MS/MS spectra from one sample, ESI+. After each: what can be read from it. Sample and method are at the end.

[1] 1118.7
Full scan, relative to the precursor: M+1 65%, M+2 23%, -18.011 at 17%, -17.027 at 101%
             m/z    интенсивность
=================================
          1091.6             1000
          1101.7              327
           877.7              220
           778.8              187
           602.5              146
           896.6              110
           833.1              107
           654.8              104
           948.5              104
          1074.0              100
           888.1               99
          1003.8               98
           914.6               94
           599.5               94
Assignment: Best ion formula, uncertain: C60H96N9O11+. Another ion of the same compound would help confirm this. Retention time: 2960 s. Energy setting: 35.

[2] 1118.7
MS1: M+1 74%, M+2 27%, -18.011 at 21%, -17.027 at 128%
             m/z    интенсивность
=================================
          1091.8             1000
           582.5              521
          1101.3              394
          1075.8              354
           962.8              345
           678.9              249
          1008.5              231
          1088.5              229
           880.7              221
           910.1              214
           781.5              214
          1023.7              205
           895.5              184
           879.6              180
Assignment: Best ion formula, uncertain: C60H96N9O11+. Another ion of the same compound would help confirm this. Retention time: 2943 s. Energy setting: 35.

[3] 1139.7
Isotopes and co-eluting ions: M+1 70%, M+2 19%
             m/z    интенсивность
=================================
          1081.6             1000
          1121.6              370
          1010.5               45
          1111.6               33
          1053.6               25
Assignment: Best ion formula, uncertain: C60H92KN8O11+. Another ion of the same compound would help confirm this. Retention time: 3284 s. Energy setting: 35.

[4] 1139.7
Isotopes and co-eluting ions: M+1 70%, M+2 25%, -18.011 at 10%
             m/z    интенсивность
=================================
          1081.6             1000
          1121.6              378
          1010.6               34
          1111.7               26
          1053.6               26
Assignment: Best ion formula, uncertain: C60H92KN8O11+. Another ion of the same compound would help confirm this. Retention time: 2953 s. Energy setting: 35.

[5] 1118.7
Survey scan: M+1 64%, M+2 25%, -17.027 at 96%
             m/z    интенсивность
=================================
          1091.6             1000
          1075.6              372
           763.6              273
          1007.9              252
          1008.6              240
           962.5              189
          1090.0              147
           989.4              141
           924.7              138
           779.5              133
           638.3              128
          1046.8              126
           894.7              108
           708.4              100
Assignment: Best ion formula, uncertain: C60H96N9O11+. Another ion of the same compound would help confirm this. Retention time: 2959 s. Energy setting: 35.

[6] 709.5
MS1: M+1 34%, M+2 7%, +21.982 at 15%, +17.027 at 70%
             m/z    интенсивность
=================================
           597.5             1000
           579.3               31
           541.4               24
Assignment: Tentatively CCC=CCC=CCC=CCCCCCCCC(=O)OC(COC(=O)CCCCCCCC=CCC=CCCCCC)COP(=O)(O)OC or a related isomer (C40H69O8P, [M+H]+). Estimated probability 0.55. Retention time: 2950 s. Energy setting: 35.
Chance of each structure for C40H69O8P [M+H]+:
- CCC=CCC=CCC=CCC=CCCCCCCCCC(=O)OC(COC(=O)CCCCCCCC=CCCCC)COP(=O)(O)OC: 16%
- CCC=CCC=CCC=CCCCCCCCCCC(=O)OC(COC(=O)CCCCCCCC=CCC=CCCC)COP(=O)(O)OC: 8%
- CCC=CCC=CCC=CCC=CCCCCCCC(=O)OC(COC(=O)CCCCCCCC=CCCCCCC)COP(=O)(O)OC: 6%
- CCC=CCC=CCC=CCCCCCCCC(=O)OC(COC(=O)CCCCCCCC=CCC=CCCCCC)COP(=O)(O)OC: 6%
- CCC=CCC=CCC=CCCCCCC(=O)OC(COC(=O)CCCCCCCCCC=CCC=CCCCCC)COP(=O)(O)OC: 5%
- other: 59%

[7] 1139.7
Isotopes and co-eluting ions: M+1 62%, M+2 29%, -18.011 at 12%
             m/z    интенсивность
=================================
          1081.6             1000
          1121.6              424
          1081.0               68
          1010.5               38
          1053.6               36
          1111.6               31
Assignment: Tentatively Aureobasidin A, CCC(C)C1NC(=O)C2CCCN2C(=O)C(Cc2ccccc2)N(C)C(=O)C(Cc2ccccc2)NC(=O)C(C(C)C)N(C)C(=O)C(C(C)CC)OC(=O)C(C(C)(C)O)N(C)C(=O)C(CC(C)C)NC(=O)C(C(C)C)N(C)C1=O or a related isomer (C60H92N8O11, [M+K]+). Another ion of the same compound would help confirm this. Estimated probability 0.50. Retention time: 3288 s. Energy setting: 35.

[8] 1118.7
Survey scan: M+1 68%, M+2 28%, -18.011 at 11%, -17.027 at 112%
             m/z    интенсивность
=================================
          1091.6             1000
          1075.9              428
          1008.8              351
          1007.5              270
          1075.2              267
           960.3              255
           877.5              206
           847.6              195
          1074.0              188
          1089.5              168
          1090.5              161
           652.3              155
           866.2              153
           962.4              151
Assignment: Best ion formula, uncertain: C60H96N9O11+. Another ion of the same compound would help confirm this. Retention time: 2966 s. Energy setting: 35.

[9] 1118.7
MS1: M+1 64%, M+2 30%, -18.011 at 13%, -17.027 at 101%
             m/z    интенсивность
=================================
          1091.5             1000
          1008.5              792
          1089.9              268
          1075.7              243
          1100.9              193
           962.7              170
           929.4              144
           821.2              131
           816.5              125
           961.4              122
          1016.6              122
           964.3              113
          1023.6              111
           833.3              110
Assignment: Best ion formula, uncertain: C60H96N9O11+. Another ion of the same compound would help confirm this. Retention time: 2955 s. Energy setting: 35.

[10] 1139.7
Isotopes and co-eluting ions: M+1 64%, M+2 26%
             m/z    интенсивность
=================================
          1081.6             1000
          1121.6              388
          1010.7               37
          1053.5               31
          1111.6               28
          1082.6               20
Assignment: Tentatively Aureobasidin A, CCC(C)C1NC(=O)C2CCCN2C(=O)C(Cc2ccccc2)N(C)C(=O)C(Cc2ccccc2)NC(=O)C(C(C)C)N(C)C(=O)C(C(C)CC)OC(=O)C(C(C)(C)O)N(C)C(=O)C(CC(C)C)NC(=O)C(C(C)C)N(C)C1=O or a related isomer (C60H92N8O11, [M+K]+). Another ion of the same compound would help confirm this. Estimated probability 0.66. Retention time: 3292 s. Energy setting: 35.

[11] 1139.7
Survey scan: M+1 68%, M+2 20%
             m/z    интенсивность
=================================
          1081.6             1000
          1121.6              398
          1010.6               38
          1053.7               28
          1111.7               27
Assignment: Best ion formula, uncertain: C60H92KN8O11+. Another ion of the same compound would help confirm this. Retention time: 3283 s. Energy setting: 35.

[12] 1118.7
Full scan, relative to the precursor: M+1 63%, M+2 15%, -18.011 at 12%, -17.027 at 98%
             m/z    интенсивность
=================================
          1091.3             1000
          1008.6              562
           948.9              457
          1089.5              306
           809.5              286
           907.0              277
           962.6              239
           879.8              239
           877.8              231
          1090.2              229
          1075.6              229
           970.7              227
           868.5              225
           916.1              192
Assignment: Best ion formula, uncertain: C60H96N9O11+. Another ion of the same compound would help confirm this. Retention time: 2952 s. Energy setting: 35.

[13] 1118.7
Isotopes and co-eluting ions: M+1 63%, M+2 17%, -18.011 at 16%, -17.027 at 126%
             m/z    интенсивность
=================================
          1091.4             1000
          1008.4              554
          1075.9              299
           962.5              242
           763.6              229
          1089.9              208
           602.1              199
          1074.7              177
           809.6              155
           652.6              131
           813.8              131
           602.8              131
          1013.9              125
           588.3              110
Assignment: Best ion formula, uncertain: C60H96N9O11+. Another ion of the same compound would help confirm this. Retention time: 2945 s. Energy setting: 35.

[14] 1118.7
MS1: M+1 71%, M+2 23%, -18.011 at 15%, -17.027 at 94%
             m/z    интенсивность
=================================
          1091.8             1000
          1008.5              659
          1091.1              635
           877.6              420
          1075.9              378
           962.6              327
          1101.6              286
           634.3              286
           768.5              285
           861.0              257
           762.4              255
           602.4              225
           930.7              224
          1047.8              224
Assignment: Best ion formula, uncertain: C60H96N9O11+. Another ion of the same compound would help confirm this. Retention time: 2941 s. Energy setting: 35.

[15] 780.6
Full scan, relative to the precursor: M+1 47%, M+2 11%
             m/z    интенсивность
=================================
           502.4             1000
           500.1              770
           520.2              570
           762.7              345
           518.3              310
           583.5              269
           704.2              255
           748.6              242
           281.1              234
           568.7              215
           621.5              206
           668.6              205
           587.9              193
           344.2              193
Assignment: Best ion formula, uncertain: C44H79NO8P+. Retention time: 3026 s. Energy setting: 35.

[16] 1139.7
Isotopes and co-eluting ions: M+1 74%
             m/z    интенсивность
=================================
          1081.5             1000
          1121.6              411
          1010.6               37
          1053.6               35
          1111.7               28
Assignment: Best ion formula, uncertain: C60H92KN8O11+. Another ion of the same compound would help confirm this. Retention time: 3295 s. Energy setting: 35.

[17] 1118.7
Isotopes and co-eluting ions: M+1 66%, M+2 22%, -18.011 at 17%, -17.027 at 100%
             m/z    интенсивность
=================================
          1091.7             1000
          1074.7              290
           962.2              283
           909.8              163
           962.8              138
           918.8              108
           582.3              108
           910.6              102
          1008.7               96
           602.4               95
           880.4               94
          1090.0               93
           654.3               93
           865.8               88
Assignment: Best ion formula, uncertain: C60H96N9O11+. Another ion of the same compound would help confirm this. Retention time: 2964 s. Energy setting: 35.

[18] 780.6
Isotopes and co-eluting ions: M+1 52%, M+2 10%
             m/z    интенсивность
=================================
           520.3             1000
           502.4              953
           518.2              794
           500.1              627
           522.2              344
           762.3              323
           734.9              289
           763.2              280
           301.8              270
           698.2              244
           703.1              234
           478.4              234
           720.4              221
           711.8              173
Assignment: Best ion formula, uncertain: C44H79NO8P+. Retention time: 3037 s. Energy setting: 35.

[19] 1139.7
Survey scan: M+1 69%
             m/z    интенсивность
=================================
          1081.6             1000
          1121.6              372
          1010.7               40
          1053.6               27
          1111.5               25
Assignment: [M+K]+ of C60H92N8O11; probably Aureobasidin A, CCC(C)C1NC(=O)C2CCCN2C(=O)C(Cc2ccccc2)N(C)C(=O)C(Cc2ccccc2)NC(=O)C(C(C)C)N(C)C(=O)C(C(C)CC)OC(=O)C(C(C)(C)O)N(C)C(=O)C(CC(C)C)NC(=O)C(C(C)C)N(C)C1=O or a near isomer. Another ion of the same compound would help confirm this. Estimated probability 0.81. Retention time: 2949 s. Energy setting: 35.

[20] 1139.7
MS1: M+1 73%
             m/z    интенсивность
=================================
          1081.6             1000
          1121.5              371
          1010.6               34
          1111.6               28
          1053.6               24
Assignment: Tentatively Aureobasidin A, CCC(C)C1NC(=O)C2CCCN2C(=O)C(Cc2ccccc2)N(C)C(=O)C(Cc2ccccc2)NC(=O)C(C(C)C)N(C)C(=O)C(C(C)CC)OC(=O)C(C(C)(C)O)N(C)C(=O)C(CC(C)C)NC(=O)C(C(C)C)N(C)C1=O or a related isomer (C60H92N8O11, [M+K]+). Another ion of the same compound would help confirm this. Estimated probability 0.69. Retention time: 3286 s. Energy setting: 35.

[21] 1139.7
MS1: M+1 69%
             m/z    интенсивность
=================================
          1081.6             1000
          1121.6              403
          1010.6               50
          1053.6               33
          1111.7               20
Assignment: Tentatively Aureobasidin A, CCC(C)C1NC(=O)C2CCCN2C(=O)C(Cc2ccccc2)N(C)C(=O)C(Cc2ccccc2)NC(=O)C(C(C)C)N(C)C(=O)C(C(C)CC)OC(=O)C(C(C)(C)O)N(C)C(=O)C(CC(C)C)NC(=O)C(C(C)C)N(C)C1=O or a related isomer (C60H92N8O11, [M+K]+). Another ion of the same compound would help confirm this. Estimated probability 0.69. Retention time: 3281 s. Energy setting: 35.

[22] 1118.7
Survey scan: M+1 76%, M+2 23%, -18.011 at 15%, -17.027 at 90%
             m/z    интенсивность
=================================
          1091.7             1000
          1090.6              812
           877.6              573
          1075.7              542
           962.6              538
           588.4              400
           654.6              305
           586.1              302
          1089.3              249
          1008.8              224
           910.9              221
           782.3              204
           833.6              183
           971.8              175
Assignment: Best ion formula, uncertain: C60H96N9O11+. Another ion of the same compound would help confirm this. Retention time: 2951 s. Energy setting: 35.

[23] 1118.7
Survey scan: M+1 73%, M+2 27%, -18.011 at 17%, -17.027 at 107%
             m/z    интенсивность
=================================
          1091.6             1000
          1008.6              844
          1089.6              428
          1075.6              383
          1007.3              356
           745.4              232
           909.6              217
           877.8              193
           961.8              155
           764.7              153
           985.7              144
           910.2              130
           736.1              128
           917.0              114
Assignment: Best ion formula, uncertain: C60H96N9O11+. Another ion of the same compound would help confirm this. Retention time: 2962 s. Energy setting: 35.

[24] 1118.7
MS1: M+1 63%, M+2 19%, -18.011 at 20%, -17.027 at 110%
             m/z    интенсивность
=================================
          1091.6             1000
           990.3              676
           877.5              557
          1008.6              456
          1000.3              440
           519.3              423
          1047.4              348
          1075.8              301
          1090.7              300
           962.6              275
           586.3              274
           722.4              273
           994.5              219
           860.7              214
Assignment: Best ion formula, uncertain: C60H96N9O11+. Another ion of the same compound would help confirm this. Retention time: 2957 s. Energy setting: 35.

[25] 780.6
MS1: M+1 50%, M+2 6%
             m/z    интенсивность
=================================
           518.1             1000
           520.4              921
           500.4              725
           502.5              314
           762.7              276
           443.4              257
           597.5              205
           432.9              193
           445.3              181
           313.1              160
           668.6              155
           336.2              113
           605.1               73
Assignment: Best ion formula, uncertain: C42H80NNaO8P+. Retention time: 3021 s. Energy setting: 35.

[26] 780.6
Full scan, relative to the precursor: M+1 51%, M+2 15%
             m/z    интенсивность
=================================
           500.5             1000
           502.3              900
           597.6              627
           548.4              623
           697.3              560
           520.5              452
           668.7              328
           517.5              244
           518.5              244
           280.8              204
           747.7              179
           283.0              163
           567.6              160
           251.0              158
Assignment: A weak lead: PC 36:5, C44H79NO8P, [M]+. Estimated probability 0.57. Retention time: 3067 s. Energy setting: 35.

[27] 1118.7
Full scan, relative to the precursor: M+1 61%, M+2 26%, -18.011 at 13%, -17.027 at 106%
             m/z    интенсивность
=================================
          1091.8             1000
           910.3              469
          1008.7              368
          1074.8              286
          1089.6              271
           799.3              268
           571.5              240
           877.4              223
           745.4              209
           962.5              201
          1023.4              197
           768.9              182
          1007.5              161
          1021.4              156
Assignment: Best ion formula, uncertain: C60H96N9O11+. Another ion of the same compound would help confirm this. Retention time: 2949 s. Energy setting: 35.

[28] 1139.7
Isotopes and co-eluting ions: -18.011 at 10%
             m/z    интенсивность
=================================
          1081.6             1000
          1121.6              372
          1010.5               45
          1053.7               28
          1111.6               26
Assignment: Tentatively Aureobasidin A, CCC(C)C1NC(=O)C2CCCN2C(=O)C(Cc2ccccc2)N(C)C(=O)C(Cc2ccccc2)NC(=O)C(C(C)C)N(C)C(=O)C(C(C)CC)OC(=O)C(C(C)(C)O)N(C)C(=O)C(CC(C)C)NC(=O)C(C(C)C)N(C)C1=O or a related isomer (C60H92N8O11, [M+K]+). Another ion of the same compound would help confirm this. Estimated probability 0.60. Retention time: 3293 s. Energy setting: 35.

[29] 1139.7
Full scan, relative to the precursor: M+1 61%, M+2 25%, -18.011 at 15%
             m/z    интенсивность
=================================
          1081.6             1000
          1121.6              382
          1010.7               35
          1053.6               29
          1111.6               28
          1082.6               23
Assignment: Tentatively Aureobasidin A, CCC(C)C1NC(=O)C2CCCN2C(=O)C(Cc2ccccc2)N(C)C(=O)C(Cc2ccccc2)NC(=O)C(C(C)C)N(C)C(=O)C(C(C)CC)OC(=O)C(C(C)(C)O)N(C)C(=O)C(CC(C)C)NC(=O)C(C(C)C)N(C)C1=O or a related isomer (C60H92N8O11, [M+K]+). Another ion of the same compound would help confirm this. Estimated probability 0.65. Retention time: 3290 s. Energy setting: 35.

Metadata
Study organism: Brassica oleracea var. capitata
MS platform: LTQ-FT (Thermo Fisher Scientific)
Run details: tissue: leaf; cultivar: Kinkei201gou; organism: Brassica oleracea var. capitata
Title: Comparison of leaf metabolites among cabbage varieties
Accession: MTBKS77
